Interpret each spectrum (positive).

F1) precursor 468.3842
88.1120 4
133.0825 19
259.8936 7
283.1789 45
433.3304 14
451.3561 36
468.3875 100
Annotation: Best ion formula, uncertain: C24H54NO7+. This scan alone may not settle the call. Observed at 7 s.

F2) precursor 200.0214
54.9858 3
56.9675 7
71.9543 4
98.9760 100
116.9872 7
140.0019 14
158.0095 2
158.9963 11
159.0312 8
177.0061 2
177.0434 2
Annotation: Probably not a sample metabolite as such: calcium adduct ion, CaC6H10NO4+. Observed at 8 s.

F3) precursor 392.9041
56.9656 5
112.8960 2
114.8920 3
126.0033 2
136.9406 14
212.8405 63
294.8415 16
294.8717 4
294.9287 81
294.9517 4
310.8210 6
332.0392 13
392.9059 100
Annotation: Reads as inorganic or metal-containing ion. Observed at 26 s.

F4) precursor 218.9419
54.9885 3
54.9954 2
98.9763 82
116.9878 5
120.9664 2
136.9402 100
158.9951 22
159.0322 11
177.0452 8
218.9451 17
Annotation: Reads as inorganic or metal-containing ion. Observed at 27 s.

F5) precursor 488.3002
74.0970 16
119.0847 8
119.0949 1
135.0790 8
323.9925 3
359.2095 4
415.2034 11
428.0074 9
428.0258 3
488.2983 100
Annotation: Fragments with one fitting formula: 119.0847 C9H11+, 74.0970 C4H12N+. Observed at 41 s.

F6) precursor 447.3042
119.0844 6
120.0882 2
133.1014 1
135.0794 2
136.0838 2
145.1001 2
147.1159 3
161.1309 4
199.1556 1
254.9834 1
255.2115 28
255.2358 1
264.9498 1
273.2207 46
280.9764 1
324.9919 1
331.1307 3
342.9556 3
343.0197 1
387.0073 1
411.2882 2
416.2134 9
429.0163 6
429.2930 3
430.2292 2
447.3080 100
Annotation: Candidate ion formulas, none certain: C22H43N2O7+, score 0.55. The first would be C22H42N2O7 as [M+H]+. Under C22H43N2O7+: fragments: 429.2930 C22H41N2O6+, 273.2207 C19H29O+, 255.2115 C19H27+, 147.1159 C11H15+, 145.1001 C11H13+, 135.0794 C9H11O+, 119.0844 C9H11+. Observed at 47 s.

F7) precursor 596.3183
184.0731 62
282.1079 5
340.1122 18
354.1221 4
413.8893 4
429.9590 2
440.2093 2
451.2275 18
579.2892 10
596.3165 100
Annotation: Unassigned. Observed at 55 s.

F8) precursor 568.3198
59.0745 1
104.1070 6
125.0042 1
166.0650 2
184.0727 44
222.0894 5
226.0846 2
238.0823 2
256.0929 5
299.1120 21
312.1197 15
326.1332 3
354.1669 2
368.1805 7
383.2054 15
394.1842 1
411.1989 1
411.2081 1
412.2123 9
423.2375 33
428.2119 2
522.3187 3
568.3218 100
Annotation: Tentatively the lipid PC 18:1;O2 (C26H50NO10P, [M+H]+). Observed at 58 s.
Peaks:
- 104.1070: C5H14NO+
- 166.0650: C12H8N+
- 184.0727: C5H15NO4P+
- 256.0929: C8H19NO6P+
- 299.1120: C14H19O7+
- 312.1197: C11H23NO7P+
- 354.1669: C14H29NO7P+
- 368.1805: C15H31NO7P+
- 423.2375: C23H35O7+ loss of C3H16NO3P
- 522.3187: C25H49NO8P+ loss of CH2O2
- 568.3218: C26H51NO10P+ precursor

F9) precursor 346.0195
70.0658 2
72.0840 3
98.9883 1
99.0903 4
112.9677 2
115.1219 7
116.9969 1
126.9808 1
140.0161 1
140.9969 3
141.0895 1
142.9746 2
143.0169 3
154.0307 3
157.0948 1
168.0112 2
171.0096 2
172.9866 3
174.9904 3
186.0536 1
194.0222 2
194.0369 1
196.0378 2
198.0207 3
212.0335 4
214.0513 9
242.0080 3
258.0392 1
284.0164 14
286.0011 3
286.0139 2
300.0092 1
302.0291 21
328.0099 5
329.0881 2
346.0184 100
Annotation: Reads as metal adduct ion. Observed at 62 s.

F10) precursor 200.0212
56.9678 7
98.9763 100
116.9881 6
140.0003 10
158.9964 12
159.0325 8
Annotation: Probably not a sample metabolite as such: calcium adduct ion, CaC6H10NO4+. Observed at 108 s.

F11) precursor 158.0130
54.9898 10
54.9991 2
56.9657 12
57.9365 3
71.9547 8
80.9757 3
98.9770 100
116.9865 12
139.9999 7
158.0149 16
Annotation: Reads as inorganic or metal-containing ion. Observed at 122 s.

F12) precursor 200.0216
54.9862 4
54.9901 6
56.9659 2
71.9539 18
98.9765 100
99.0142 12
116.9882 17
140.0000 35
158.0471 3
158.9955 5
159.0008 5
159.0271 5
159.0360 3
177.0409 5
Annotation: Probably not a sample metabolite as such: calcium adduct ion, CaC6H10NO4+. Observed at 136 s.

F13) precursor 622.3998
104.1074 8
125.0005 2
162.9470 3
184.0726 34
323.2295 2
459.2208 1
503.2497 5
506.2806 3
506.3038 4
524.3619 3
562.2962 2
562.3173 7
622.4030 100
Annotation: C31H61NO9P+; most likely C31H60NO9P as [M+H]+. No structure assigned. Observed at 150 s.
Peaks:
- 104.1074: C5H14NO+
- 125.0005: C2H6O4P+
- 184.0726: C5H15NO4P+
- 506.3038: C28H45NO5P+ loss of C3H16O4
- 622.4030: C31H61NO9P+ precursor

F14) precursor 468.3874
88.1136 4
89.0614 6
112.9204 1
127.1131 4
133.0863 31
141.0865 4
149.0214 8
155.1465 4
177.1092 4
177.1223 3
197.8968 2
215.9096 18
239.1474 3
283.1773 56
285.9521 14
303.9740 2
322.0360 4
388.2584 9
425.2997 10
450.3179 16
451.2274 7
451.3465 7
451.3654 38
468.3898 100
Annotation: Best ion formula, uncertain: C24H54NO7+. This scan alone may not settle the call. Observed at 177 s.

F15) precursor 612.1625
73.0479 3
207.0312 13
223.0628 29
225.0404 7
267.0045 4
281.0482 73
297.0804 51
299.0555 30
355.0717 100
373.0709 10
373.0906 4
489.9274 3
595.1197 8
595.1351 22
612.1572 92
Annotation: Losses from the precursor: NH3 to 595.1351. Candidate ion formulas, none certain: C29H30N3O10S+, score 0.16. Observed at 325 s.

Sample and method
Run type: pooled QC
Dataset: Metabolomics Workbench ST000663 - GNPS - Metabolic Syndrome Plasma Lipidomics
